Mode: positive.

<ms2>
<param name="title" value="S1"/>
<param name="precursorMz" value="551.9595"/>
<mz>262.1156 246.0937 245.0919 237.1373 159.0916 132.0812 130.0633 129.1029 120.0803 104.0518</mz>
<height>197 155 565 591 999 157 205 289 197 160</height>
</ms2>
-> Low-mass fragments fit 159.0916 C10H11N2+, 132.0812 C9H10N+, 120.0803 C8H10N+. tR 4.1 min.

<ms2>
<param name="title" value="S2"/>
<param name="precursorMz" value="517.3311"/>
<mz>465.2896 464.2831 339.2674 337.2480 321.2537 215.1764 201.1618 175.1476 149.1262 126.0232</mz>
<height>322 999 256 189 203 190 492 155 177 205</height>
<annotation>"C26H43NO4S+•" "C26H42NO4S+" "C24H35O+" "C19H33N2O3+" "C19H33N2O2+" "" "" "C13H19+" "" ""</annotation>
</ms2>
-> Likely formula C26H45NO6S ([M+NH4]+, ion C26H49N2O6S+). tR 5.1 min.
Chance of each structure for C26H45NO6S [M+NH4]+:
- Taurodeoxycholic acid, CC(CCC(=O)NCCS(=O)(=O)O)C1CCC2C3CCC4CC(O)CCC4(C)C3CC(O)C12C: 0.28
- CC(CCC(=O)NCCS(=O)(=O)O)C1CCC2C1C(C)CC1C2C(O)CC2CC(O)CCC21C: 0.06
- CC(CCC(=O)NCCS(=O)(=O)O)C1CCC2C3C(O)CC4C(O)CCCC4(C)C3CCC12C: 0.06
- something else: 0.60

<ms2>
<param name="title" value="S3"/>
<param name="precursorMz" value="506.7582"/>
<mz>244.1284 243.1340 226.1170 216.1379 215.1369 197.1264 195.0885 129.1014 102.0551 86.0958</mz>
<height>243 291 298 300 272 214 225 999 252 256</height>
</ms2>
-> Low-mass fragments fit 102.0551 C4H8NO2+, 86.0958 C5H12N+. tR 3.7 min.

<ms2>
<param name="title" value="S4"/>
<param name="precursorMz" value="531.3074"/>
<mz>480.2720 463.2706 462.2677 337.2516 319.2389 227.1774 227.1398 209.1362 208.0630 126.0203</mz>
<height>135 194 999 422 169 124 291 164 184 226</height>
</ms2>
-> Ion formula probably C26H47N2O7S+. This ion alone may not settle the call. tR 4.6 min.

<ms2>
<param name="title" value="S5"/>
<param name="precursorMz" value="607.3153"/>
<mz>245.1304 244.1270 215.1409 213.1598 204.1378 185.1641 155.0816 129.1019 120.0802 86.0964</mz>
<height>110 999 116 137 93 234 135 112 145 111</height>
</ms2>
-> Low-mass fragments fit 129.1019 C6H13N2O+, 120.0802 C8H10N+, 86.0964 C5H12N+. tR 4.0 min.

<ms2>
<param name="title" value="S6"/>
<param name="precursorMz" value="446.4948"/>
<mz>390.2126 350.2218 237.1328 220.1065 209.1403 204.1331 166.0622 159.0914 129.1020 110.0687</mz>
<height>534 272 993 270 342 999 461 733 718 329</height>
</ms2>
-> Low-mass fragments fit 159.0914 C10H11N2+, 129.1020 C6H13N2O+. tR 4.0 min.

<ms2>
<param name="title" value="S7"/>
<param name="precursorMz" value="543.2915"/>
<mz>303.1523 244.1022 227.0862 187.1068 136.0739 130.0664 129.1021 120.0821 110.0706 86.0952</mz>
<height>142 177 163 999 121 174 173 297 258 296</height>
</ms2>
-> Low-mass fragments fit 129.1021 C6H13N2O+, 110.0706 C5H8N3+. tR 3.8 min.

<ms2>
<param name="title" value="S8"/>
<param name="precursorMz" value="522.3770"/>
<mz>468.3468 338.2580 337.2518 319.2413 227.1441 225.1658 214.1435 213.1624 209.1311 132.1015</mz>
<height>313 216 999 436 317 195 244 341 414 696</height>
<annotation>"C30H46NO3+" "" "" "" "" "" "C11H20NO3+" "C16H21+" "C16H17+" "C6H14NO2+"</annotation>
</ms2>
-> Composition C30H52NO6+; not identified further. tR 5.6 min.

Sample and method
Species: Mus musculus
Acquired on: maXis
Preparation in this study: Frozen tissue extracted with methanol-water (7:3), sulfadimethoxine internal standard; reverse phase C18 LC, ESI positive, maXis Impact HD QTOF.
Health: healthy
Material: stomach
Extract: methanol-water (7:3)
Method: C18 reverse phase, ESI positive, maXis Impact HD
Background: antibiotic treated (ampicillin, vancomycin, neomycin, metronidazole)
Treatment: gavage of phenylalanocholic, leucocholic and tyrosocholic acid mix
Project: Antibiotic Mice All Tissue
Tags: Antibiotics, Bile Acids, Mice tissue
Repository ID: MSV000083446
